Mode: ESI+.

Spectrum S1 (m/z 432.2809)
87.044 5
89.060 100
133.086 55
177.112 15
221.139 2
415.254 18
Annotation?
[M+NH4]+ of C18H38O10, probably Nonaethylene glycol, OCCOCCOCCOCCOCCOCCOCCOCCOCCO. Likely class: Organooxygen compounds. (p = 0.88). Retention 2.6 min.
Peak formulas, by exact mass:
- 87.044 C4H7O2+
- 89.060 C4H9O2+
- 133.086 C6H13O3+
- 177.112 C8H17O4+
- 415.254 C18H39O10+ (NH3 lost)
Candidates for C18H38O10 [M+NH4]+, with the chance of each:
- Nonaethylene glycol, OCCOCCOCCOCCOCCOCCOCCOCCOCCO, p=0.88
- something else, p=0.12

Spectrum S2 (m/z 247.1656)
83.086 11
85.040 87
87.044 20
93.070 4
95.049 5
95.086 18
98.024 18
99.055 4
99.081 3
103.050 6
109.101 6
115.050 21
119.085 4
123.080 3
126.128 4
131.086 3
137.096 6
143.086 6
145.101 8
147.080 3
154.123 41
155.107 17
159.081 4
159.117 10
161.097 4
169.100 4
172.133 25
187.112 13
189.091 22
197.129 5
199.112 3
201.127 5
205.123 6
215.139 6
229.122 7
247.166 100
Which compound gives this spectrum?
Neutral losses: C2H5NO2 to 172.133. Low-mass fragments fit 172.133 C9H18NO2+, 155.107 C9H15O2+, 154.123 C9H16NO+, 137.096 C9H13O+, 126.128 C8H16N+, 115.050 C4H7N2O2+, 109.101 C8H13+, 103.050 C3H7N2O2+, 99.055 C4H7N2O+, 95.086 C7H11+, 95.049 C6H7O+, 87.044 C4H7O2+, 85.040 C3H5N2O+, 83.086 C6H11+. Tentative formulas, best first: C11H23N2O4+ (72% of fragment height). Retention 2.6 min.

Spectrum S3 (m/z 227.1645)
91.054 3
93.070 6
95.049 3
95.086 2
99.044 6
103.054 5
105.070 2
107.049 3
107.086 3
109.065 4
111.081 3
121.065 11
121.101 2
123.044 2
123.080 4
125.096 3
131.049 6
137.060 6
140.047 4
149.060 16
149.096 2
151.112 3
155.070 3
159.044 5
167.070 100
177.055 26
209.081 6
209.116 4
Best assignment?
Composition C13H23O3+; not identified further. This scan alone may not settle the call. Some main peaks are unassigned, so the spectrum may be mixed. Retention 2.6 min.

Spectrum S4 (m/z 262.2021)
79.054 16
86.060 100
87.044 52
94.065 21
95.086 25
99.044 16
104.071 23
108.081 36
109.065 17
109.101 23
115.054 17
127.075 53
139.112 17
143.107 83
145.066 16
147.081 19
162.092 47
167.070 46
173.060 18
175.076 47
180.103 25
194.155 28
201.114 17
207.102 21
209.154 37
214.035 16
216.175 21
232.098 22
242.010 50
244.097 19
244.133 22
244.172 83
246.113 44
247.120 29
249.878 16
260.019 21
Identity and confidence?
Ion formula probably C13H28NO4+. Retention 2.6 min.

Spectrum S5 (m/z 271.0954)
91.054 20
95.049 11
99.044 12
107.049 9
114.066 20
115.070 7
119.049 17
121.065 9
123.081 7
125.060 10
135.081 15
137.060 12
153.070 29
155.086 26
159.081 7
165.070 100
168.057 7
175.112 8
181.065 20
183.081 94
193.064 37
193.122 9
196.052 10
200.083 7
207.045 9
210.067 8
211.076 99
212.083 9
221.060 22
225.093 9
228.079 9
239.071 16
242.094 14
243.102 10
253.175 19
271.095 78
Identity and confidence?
Low-mass fragments fit 155.086 C12H11+, 125.060 C7H9O2+, 121.065 C8H9O+, 114.066 C4H8N3O+, 99.044 C5H7O2+, 95.049 C6H7O+, 91.054 C7H7+. Retention 2.6 min.

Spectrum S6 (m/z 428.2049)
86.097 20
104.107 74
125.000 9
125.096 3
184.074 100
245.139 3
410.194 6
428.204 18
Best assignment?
Likely the lipid LPC 9:1;O2 (C17H34NO9P, [M+H]+). (p = 0.78). Retention 2.6 min.
Peak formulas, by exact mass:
- 86.097 C5H12N+
- 104.107 C5H14NO+
- 125.000 C2H6O4P+
- 184.074 C5H15NO4P+
- 410.194 C17H33NO8P+ (H2O lost)
- 428.204 precursor

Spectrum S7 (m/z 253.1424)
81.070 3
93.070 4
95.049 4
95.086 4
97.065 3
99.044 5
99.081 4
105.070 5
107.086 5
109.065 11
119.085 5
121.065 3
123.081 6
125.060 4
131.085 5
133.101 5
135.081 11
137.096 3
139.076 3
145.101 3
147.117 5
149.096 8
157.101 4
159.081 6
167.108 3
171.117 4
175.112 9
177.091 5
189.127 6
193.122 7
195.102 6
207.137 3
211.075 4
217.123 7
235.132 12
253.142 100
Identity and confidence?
Ion formula probably C12H22NaO4+. This spectrum alone may not be enough to confirm it. (p = 0.65). Retention 2.6 min.
Peak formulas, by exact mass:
- 81.070 C6H9+ (C6H13NaO4 lost)
- 93.070 C7H9+ (C5H13NaO4 lost)
- 95.049 C6H7O+ (C6H15NaO3 lost)
- 95.086 C7H11+ (C5H11NaO4 lost)
- 97.065 C6H9O+ (C6H13NaO3 lost)
- 99.044 C5H7O2+ (C7H15NaO2 lost)
- 99.081 C6H11O+ (C6H11NaO3 lost)
- 105.070 C8H9+ (C4H13NaO4 lost)
- 107.086 C8H11+ (C4H11NaO4 lost)
- 109.065 C7H9O+ (C5H13NaO3 lost)
- 119.085 C9H11+ (C3H11NaO4 lost)
- 121.065 C8H9O+ (C4H13NaO3 lost)
- 125.060 C7H9O2+ (C5H13NaO2 lost)
- 131.085 C10H11+ (C2H11NaO4 lost)
- 133.101 C10H13+ (C2H9NaO4 lost)
- 137.096 C9H13O+ (C3H9NaO3 lost)
- 139.076 C8H11O2+ (C4H11NaO2 lost)
- 145.101 C11H13+ (CH9NaO4 lost)
- 147.117 C11H15+ (CH7NaO4 lost)
- 149.096 C10H13O+ (C2H9NaO3 lost)
- 157.101 C12H13+ (H9NaO4 lost)
- 167.108 C10H15O2+ (C2H7NaO2 lost)
- 175.112 C12H15O+ (H7NaO3 lost)
- 193.122 C12H17O2+ (H5NaO2 lost)
- 207.137 C11H20NaO2+ (CH2O2 lost)
- 235.132 C12H20NaO3+ (H2O lost)
- 253.142 precursor

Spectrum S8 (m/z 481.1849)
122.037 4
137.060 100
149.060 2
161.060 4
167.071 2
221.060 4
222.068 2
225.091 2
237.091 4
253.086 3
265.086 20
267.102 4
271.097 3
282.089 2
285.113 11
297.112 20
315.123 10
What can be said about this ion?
Ion formula probably C27H29O8+. (p = 0.86). Retention 2.6 min.
Peak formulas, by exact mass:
- 137.060 C8H9O2+
- 161.060 C10H9O2+
- 265.086 C17H13O3+
- 285.113 C17H17O4+ (C10H12O4 lost)
- 297.112 C18H17O4+ (C9H12O4 lost)
- 315.123 C18H19O5+ (C9H10O3 lost)

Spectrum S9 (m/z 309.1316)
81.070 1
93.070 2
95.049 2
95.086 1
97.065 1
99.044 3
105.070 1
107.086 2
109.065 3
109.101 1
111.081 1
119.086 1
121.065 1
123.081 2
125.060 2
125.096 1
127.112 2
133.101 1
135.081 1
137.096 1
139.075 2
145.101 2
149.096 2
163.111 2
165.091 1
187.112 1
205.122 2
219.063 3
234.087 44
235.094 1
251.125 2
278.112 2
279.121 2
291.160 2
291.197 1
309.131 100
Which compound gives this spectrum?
Tentatively COc1cc(CCCO)cc(OC)c1OC(CO)CO (C14H22O6, [M+Na]+). Likely class: Benzene and substituted derivatives. (p = 0.52). Retention 2.6 min.
Peak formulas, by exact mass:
- 95.049 C6H7O+
- 99.044 C5H7O2+
- 107.086 C8H11+
- 109.065 C7H9O+
- 125.060 C7H9O2+ (C7H13NaO4 lost)
- 139.075 C8H11O2+ (C6H11NaO4 lost)
- 163.111 C11H15O+ (C3H7NaO5 lost)
- 205.122 C13H17O2+ (CH5NaO4 lost)
- 219.063 C10H12NaO4+ (C4H10O2 lost)
- 234.087 C11H15NaO4+•
- 279.121 C13H20NaO5+ (CH2O lost)
- 309.131 precursor
Candidates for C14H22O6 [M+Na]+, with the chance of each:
- COc1cc(CCCO)cc(OC)c1OC(CO)CO, p=0.52
- something else, p=0.48

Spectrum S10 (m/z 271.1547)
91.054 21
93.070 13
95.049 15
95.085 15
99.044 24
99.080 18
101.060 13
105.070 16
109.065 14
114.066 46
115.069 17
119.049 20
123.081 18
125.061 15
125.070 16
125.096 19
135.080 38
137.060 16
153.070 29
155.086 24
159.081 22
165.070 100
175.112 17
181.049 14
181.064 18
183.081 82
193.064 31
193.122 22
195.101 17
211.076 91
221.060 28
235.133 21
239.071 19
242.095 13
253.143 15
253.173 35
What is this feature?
Composition C14H23O5+; not identified further. This scan alone may not settle the call. (p = 0.98). Retention 2.7 min.
Peak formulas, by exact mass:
- 91.054 C7H7+ (C7H16O5 lost)
- 93.070 C7H9+ (C7H14O5 lost)
- 95.049 C6H7O+ (C8H16O4 lost)
- 95.085 C7H11+ (C7H12O5 lost)
- 99.044 C5H7O2+ (C9H16O3 lost)
- 99.080 C6H11O+ (C8H12O4 lost)
- 101.060 C5H9O2+ (C9H14O3 lost)
- 105.070 C8H9+ (C6H14O5 lost)
- 109.065 C7H9O+ (C7H14O4 lost)
- 119.049 C8H7O+ (C6H16O4 lost)
- 125.061 C7H9O2+ (C7H14O3 lost)
- 137.060 C8H9O2+ (C6H14O3 lost)
- 153.070 C12H9+ (C2H14O5 lost)
- 155.086 C12H11+ (C2H12O5 lost)
- 159.081 C11H11O+ (C3H12O4 lost)
- 175.112 C12H15O+ (C2H8O4 lost)
- 183.081 C13H11O+ (CH12O4 lost)
- 193.122 C12H17O2+ (C2H6O3 lost)
- 195.101 C11H15O3+ (C3H8O2 lost)
- 235.133 C14H19O3+ (2 H2O lost)
- 253.143 C14H21O4+ (H2O lost)

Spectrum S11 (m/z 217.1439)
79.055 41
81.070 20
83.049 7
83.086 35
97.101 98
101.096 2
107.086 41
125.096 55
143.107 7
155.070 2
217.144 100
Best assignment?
Tentatively the lipid MG 8:0;O (C11H22O5, [M+H-H2O]+). (p = 0.70). Retention 2.7 min.
Peak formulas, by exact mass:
- 79.055 C6H7+ (C5H14O4 lost)
- 81.070 C6H9+ (C5H12O4 lost)
- 83.049 C5H7O+ (C6H14O3 lost)
- 83.086 C6H11+ (C5H10O4 lost)
- 97.101 C7H13+ (C4H8O4 lost)
- 107.086 C8H11+ (C3H10O4 lost)
- 143.107 C8H15O2+ (C3H6O2 lost)
- 217.144 precursor

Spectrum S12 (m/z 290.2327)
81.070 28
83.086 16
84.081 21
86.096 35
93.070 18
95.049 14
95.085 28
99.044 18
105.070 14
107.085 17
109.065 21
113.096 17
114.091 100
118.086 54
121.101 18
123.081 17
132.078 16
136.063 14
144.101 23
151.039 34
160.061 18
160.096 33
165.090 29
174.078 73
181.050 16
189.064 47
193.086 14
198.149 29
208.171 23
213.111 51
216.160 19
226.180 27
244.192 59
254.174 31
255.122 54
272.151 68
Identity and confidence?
Ion formula probably C15H32NO4+. This scan alone may not settle the call. (p = 0.73). Retention 2.7 min.
Peak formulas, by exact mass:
- 81.070 C6H9+
- 83.086 C6H11+
- 93.070 C7H9+ (C8H23NO4 lost)
- 95.049 C6H7O+ (C9H25NO3 lost)
- 95.085 C7H11+ (C8H21NO4 lost)
- 99.044 C5H7O2+ (C10H25NO2 lost)
- 105.070 C8H9+ (C7H23NO4 lost)
- 107.085 C8H11+ (C7H21NO4 lost)
- 109.065 C7H9O+ (C8H23NO3 lost)
- 113.096 C7H13O+ (C8H19NO3 lost)
- 160.096 C7H14NO3+ (C8H18O lost)
- 208.171 C13H22NO+ (C2H10O3 lost)
- 216.160 C11H22NO3+ (C4H10O lost)
- 226.180 C13H24NO2+ (C2H8O2 lost)
- 244.192 C13H26NO3+ (C2H6O lost)

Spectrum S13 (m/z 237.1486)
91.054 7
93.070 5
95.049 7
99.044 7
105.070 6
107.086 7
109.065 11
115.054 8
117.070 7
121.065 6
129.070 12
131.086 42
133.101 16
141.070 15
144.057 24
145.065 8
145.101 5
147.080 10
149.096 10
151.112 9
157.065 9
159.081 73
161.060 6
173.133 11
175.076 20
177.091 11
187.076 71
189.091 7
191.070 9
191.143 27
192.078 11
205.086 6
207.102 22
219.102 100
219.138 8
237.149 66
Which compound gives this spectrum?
Composition C14H21O3+; not identified further. (p = 0.94). Retention 2.7 min.
Peak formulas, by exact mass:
- 91.054 C7H7+ (C7H14O3 lost)
- 93.070 C7H9+ (C7H12O3 lost)
- 95.049 C6H7O+ (C8H14O2 lost)
- 99.044 C5H7O2+ (C9H14O lost)
- 105.070 C8H9+ (C6H12O3 lost)
- 107.086 C8H11+ (C6H10O3 lost)
- 109.065 C7H9O+ (C7H12O2 lost)
- 115.054 C9H7+ (C5H14O3 lost)
- 117.070 C9H9+ (C5H12O3 lost)
- 121.065 C8H9O+ (C6H12O2 lost)
- 129.070 C10H9+ (C4H12O3 lost)
- 131.086 C10H11+ (C4H10O3 lost)
- 133.101 C10H13+ (C4H8O3 lost)
- 141.070 C11H9+ (C3H12O3 lost)
- 145.101 C11H13+ (C3H8O3 lost)
- 147.080 C10H11O+ (C4H10O2 lost)
- 149.096 C10H13O+ (C4H8O2 lost)
- 151.112 C10H15O+ (C4H6O2 lost)
- 157.065 C11H9O+ (C3H12O2 lost)
- 159.081 C11H11O+ (C3H10O2 lost)
- 173.133 C13H17+ (CH2O2 + H2O lost)
- 175.076 C11H11O2+ (C3H10O lost)
- 177.091 C11H13O2+ (C3H8O lost)
- 189.091 C12H13O2+ (C2H8O lost)
- 191.143 C13H19O+ (CH2O2 lost)
- 207.102 C12H15O3+ (C2H6 lost)
- 219.138 C14H19O2+ (H2O lost)
- 237.149 precursor

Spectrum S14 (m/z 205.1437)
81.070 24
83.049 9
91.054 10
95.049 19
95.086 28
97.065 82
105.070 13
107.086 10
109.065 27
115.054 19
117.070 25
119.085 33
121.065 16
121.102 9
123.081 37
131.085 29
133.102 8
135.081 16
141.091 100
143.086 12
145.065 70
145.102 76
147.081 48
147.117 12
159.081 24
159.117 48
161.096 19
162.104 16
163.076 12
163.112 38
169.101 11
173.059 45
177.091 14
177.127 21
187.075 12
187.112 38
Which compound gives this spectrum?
C10H21O4+; most likely C10H20O4 as [M+H]+. No structure assigned. Retention 2.7 min.

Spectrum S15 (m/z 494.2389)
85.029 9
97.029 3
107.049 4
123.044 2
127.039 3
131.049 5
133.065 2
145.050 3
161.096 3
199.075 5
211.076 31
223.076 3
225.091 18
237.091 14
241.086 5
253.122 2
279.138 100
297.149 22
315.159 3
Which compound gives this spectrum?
C25H36NO9+; most likely C25H32O9 as [M+NH4]+. No structure assigned. Some main peaks are unassigned, so the spectrum may be mixed. Retention 2.7 min.

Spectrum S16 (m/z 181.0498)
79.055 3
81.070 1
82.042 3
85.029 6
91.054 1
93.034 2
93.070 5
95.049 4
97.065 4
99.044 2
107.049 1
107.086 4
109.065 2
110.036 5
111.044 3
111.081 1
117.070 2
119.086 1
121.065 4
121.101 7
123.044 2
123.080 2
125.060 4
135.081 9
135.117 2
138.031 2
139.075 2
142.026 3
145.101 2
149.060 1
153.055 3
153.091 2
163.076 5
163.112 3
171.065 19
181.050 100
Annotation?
Composition C9H9O4+; not identified further. Retention 2.8 min.

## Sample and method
Species named by the depositors: Homo sapiens
Acquired on: Q Exactive
Sample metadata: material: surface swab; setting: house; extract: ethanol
Data set: Homechem LCMS data
